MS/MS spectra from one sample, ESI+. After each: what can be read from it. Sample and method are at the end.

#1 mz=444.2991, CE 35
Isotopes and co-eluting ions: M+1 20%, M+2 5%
57.070 | 17 C4H9+ / 71.086 | 18 C5H11+ / 85.102 | 12 C6H13+ / 89.060 | 68 C4H9O2+ / 97.102 | 2 / 107.071 | 3 / 133.086 | 20 C6H13O3+ / 151.097 | 54 C6H15O4+ / 285.280 | 2 / 347.317 | 100 C20H43O4+ loss of H3NO3S
ID: Likely 2-[2-(2-tetradecoxyethoxy)ethoxy]ethyl hydrogen sulfate, CCCCCCCCCCCCCCOCCOCCOCCOS(=O)(=O)O or a close isomer (C20H42O7S, [M+NH4]+). Likely class: Organic sulfuric acids and derivatives. (p = 0.71). RT 0.9 min.
Possible structures for C20H42O7S [M+NH4]+ (probability): 71% 2-[2-(2-tetradecoxyethoxy)ethoxy]ethyl hydrogen sulfate, CCCCCCCCCCCCCCOCCOCCOCCOS(=O)(=O)O; 29% something else

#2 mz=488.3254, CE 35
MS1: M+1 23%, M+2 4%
57.070 | 12 C4H9+ / 71.086 | 11 C5H11+ / 85.102 | 7 C6H13+ / 89.060 | 44 C4H9O2+ / 107.071 | 2 / 133.087 | 16 C6H13O3+ / 151.097 | 2 / 177.113 | 3 / 195.123 | 16 C8H19O5+ / 263.048 | 4 / 264.052 | 2 / 285.280 | 2 / 319.111 | 3 / 320.114 | 3 / 375.174 | 4 / 376.177 | 8 / 391.343 | 100 C22H47O5+ loss of H3NO3S / 432.240 | 5
ID: Likely CCCCCCCCCCCCCCOCCOCCOCCOCCOS(=O)(=O)O or a close isomer (C22H46O8S, [M+NH4]+). Likely class: Organic sulfuric acids and derivatives. (p = 0.72). RT 0.9 min.
Possible structures for C22H46O8S [M+NH4]+ (probability): 72% CCCCCCCCCCCCCCOCCOCCOCCOCCOS(=O)(=O)O; 28% something else

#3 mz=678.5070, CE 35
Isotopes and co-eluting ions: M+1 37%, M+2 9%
55.054 | 2 / 57.070 | 6 C4H9+ / 59.061 | 3 / 67.055 | 5 C5H7+ / 69.070 | 7 C5H9+ / 71.086 | 6 C5H11+ / 81.070 | 9 C6H9+ / 83.086 | 6 C6H11+ / 85.101 | 3 / 93.070 | 3 / 95.086 | 11 C7H11+ / 97.101 | 4 / 109.101 | 4 / 121.101 | 3 / 123.117 | 4 C9H15+ / 135.117 | 2 / 169.026 | 4 C4H10O5P+ / 549.490 | 100 C35H65O4+ loss of CH8NO4P / 581.475 | 2
ID: Tentatively CCCCCCC=CCCCCCCCC(=O)OC(COC(=O)CCCCCCCCCCCCCCC)COP(=O)(O)OC or a related isomer (C36H69O8P, [M+NH4]+). Likely class: Glycerophospholipids. (p = 0.66). RT 0.9 min.
Possible structures for C36H69O8P [M+NH4]+ (probability): 66% CCCCCCC=CCCCCCCCC(=O)OC(COC(=O)CCCCCCCCCCCCCCC)COP(=O)(O)OC; 34% something else

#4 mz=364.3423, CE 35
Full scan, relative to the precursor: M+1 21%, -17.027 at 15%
57.070 | 30 C4H9+ / 71.086 | 26 C5H11+ / 85.101 | 15 C6H13+ / 89.060 | 100 / 92.932 | 6 / 107.071 | 8 C4H11O3+ / 133.086 | 18 / 135.156 | 8 / 147.133 | 8 / 151.097 | 50 C6H15O4+ / 233.210 | 7 / 251.076 | 7 / 347.318 | 18 C20H43O4+ loss of NH3
ID: Tentatively 2-[2-(2-tetradecoxyethoxy)ethoxy]ethanol, CCCCCCCCCCCCCCOCCOCCOCCO or a related isomer (C20H42O4, [M+NH4]+). Likely class: Organooxygen compounds. (p = 0.69). RT 0.9 min.
Possible structures for C20H42O4 [M+NH4]+ (probability): 69% 2-[2-(2-tetradecoxyethoxy)ethoxy]ethanol, CCCCCCCCCCCCCCOCCOCCOCCO; 31% something else

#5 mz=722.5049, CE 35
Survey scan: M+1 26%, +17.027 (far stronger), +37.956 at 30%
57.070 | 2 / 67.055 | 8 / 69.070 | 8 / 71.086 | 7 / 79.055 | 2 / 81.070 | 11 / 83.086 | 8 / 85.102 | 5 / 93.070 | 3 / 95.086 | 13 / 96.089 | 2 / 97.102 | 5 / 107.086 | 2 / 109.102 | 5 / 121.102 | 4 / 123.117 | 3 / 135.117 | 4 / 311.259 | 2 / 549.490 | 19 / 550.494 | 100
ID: The ion is C38H74O10P+. What was isolated is the M+1 isotope of that ion. RT 1.0 min.

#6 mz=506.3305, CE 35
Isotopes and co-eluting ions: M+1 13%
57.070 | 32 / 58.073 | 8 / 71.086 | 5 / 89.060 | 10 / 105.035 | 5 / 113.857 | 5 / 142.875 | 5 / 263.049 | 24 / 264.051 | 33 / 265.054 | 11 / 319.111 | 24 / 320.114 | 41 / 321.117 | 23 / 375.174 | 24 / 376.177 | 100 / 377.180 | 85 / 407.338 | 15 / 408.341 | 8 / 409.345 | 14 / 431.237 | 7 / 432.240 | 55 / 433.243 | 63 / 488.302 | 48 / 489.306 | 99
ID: Tentative composition C29H47NO4P+. What was isolated is the M+2 isotope of that ion. RT 0.9 min.

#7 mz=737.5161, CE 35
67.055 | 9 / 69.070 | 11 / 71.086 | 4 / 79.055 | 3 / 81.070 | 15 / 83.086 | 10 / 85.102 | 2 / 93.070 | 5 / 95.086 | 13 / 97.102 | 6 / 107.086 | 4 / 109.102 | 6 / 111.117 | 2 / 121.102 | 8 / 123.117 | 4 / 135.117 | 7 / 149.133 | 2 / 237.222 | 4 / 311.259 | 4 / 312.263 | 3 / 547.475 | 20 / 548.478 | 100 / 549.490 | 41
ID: The ion is C38H75NO10P+. Likely class: Glycerophospholipids. What was isolated is the M+1 isotope of that ion. (p = 0.97). RT 1.0 min.

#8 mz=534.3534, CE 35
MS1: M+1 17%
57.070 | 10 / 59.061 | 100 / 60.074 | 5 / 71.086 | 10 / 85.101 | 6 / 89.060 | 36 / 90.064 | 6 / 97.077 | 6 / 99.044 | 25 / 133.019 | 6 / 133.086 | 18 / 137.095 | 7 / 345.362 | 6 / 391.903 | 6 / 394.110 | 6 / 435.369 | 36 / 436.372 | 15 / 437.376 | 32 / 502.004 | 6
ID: Tentative composition C25H54NNaO7P+. This spectrum alone may not be enough to confirm it. RT 0.9 min.

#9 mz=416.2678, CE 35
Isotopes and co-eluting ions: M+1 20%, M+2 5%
57.070 | 25 C4H9+ / 71.086 | 17 C5H11+ / 85.101 | 13 C6H13+ / 89.060 | 84 C4H9O2+ / 97.971 | 8 / 133.087 | 20 C6H13O3+ / 146.992 | 7 / 151.097 | 64 C6H15O4+ / 319.286 | 100 C18H39O4+ loss of H3NO3S
ID: Tentatively 2-[2-(2-dodecoxyethoxy)ethoxy]ethyl hydrogen sulfate, CCCCCCCCCCCCOCCOCCOCCOS(=O)(=O)O or a related isomer (C18H38O7S, [M+NH4]+). Likely class: Organic sulfuric acids and derivatives. (p = 0.69). RT 0.9 min.
Possible structures for C18H38O7S [M+NH4]+ (probability): 69% 2-[2-(2-dodecoxyethoxy)ethoxy]ethyl hydrogen sulfate, CCCCCCCCCCCCOCCOCCOCCOS(=O)(=O)O; 31% something else

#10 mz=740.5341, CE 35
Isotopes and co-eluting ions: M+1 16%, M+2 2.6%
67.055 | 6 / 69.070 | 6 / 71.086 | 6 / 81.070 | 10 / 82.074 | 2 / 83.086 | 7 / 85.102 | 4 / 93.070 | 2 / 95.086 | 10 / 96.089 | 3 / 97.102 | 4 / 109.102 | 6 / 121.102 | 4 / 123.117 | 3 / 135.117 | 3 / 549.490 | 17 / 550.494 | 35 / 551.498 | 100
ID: Tentative composition C38H77NO10P+. RT 1.0 min.

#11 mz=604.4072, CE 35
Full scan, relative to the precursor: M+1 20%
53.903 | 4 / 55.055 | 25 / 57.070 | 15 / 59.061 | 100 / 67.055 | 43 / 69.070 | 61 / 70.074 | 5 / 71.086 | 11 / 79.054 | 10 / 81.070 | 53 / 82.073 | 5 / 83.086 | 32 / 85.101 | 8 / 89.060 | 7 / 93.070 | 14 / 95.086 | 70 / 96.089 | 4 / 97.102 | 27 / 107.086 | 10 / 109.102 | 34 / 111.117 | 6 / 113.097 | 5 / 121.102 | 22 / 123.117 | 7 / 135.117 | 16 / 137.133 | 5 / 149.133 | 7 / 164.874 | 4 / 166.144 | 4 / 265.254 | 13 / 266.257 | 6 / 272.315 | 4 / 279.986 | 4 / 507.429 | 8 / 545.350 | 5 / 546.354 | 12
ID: Unknown. RT 0.9 min.

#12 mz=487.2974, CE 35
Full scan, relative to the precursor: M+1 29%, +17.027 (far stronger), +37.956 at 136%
57.070 | 18 C4H9+ / 89.060 | 5 / 263.048 | 41 C13H12O4P+ / 319.111 | 37 C17H20O4P+ loss of C12H24 / 375.173 | 100 C21H28O4P+ loss of C8H16 / 391.344 | 12 / 431.236 | 38 C25H36O4P+ loss of C4H8 / 487.300 | 6 C29H44O4P+ precursor
ID: Tentatively CC(C)(C)c1cc2c(c(C(C)(C)C)c1)OP(=O)(O)Oc1c(cc(C(C)(C)C)cc1C(C)(C)C)C2 (C29H43O4P, [M+H]+). Likely class: Organic phosphoric acids and derivatives. (p = 0.53). RT 0.9 min.
Possible structures for C29H43O4P [M+H]+ (probability): 53% CC(C)(C)c1cc2c(c(C(C)(C)C)c1)OP(=O)(O)Oc1c(cc(C(C)(C)C)cc1C(C)(C)C)C2; 4% CC(C)(C)c1ccc2c(C(C)(C)C)c1Cc1c(C(C)(C)C)ccc(c1C(C)(C)C)OP(=O)(O)O2; 4% COP1(=O)Oc2c(cc(C(C)(C)C)cc2C(C)(C)C)-c2cc(C(C)(C)C)cc(C(C)(C)C)c2O1; 4% CC(C)(C)c1cc2c(c(C(C)(C)C)c1)Cc1c(cc(C(C)(C)C)cc1C(C)(C)C)OP(=O)(O)O2; 35% something else

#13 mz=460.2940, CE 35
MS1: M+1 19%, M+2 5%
51.010 | 2 / 57.070 | 10 C4H9+ / 71.086 | 10 C5H11+ / 85.101 | 5 C6H13+ / 89.060 | 44 C4H9O2+ / 94.858 | 3 / 97.955 | 3 / 107.071 | 3 / 133.086 | 8 C6H13O3+ / 177.113 | 4 / 195.124 | 16 C8H19O5+ / 286.830 | 3 / 363.312 | 100 C20H43O5+ loss of H3NO3S / 411.215 | 3
ID: Likely CCCCCCCCCCCCOCCOCCOCCOCCOS(=O)(=O)O or a close isomer (C20H42O8S, [M+NH4]+). Likely class: Organic sulfuric acids and derivatives. (p = 0.74). RT 1.0 min.
Possible structures for C20H42O8S [M+NH4]+ (probability): 74% CCCCCCCCCCCCOCCOCCOCCOCCOS(=O)(=O)O; 26% something else

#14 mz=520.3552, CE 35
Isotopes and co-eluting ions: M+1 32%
59.061 | 87 / 113.060 | 55 / 171.041 | 60 / 251.048 | 96 C12H12O4P+ / 363.172 | 71 C20H28O4P+ loss of C10H23N / 419.237 | 100 C24H36O4P+ loss of C6H15N / 475.300 | 57 C28H44O4P+ loss of C2H7N / 493.441 | 49 / 503.331 | 68 C30H48O4P+ loss of NH3
ID: Tentative composition C30H51NO4P+. (p = 0.69). RT 0.9 min.
Possible structures for C30H47O4P [M+NH4]+ (probability): 16% bis(4-nonylphenyl) hydrogen phosphate, CCCCCCCCCc1ccc(OP(=O)(O)Oc2ccc(CCCCCCCCC)cc2)cc1; 84% something else

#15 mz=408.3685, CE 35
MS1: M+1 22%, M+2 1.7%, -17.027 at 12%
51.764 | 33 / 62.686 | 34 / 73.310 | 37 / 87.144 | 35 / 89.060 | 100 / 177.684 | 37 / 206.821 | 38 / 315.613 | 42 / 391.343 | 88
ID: Tentative composition C22H50NO5+. A better scan would help confirm this. Much of the strong signal is not assigned to this ion. RT 1.0 min.

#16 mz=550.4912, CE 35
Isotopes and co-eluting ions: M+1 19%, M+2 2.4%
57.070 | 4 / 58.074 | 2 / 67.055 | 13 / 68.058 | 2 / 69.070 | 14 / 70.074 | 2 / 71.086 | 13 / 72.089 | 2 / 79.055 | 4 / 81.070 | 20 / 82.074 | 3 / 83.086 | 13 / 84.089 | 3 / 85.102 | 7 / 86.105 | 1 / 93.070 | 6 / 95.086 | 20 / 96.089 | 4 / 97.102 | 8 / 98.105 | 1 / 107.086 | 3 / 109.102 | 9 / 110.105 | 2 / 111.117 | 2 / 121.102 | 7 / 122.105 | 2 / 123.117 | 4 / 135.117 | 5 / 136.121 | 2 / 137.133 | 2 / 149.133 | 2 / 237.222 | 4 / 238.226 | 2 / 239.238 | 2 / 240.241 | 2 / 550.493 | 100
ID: Tentative composition C35H65O4+. RT 1.0 min.

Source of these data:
Organism: Vibrio cholerae
Mass spectrometer: Thermo Fusion Orbitrap
This injection: method: hilic pos; strain: N16961 background; material: bacterial cells; factor: mutanat; sample source: Bacterial origin
Project: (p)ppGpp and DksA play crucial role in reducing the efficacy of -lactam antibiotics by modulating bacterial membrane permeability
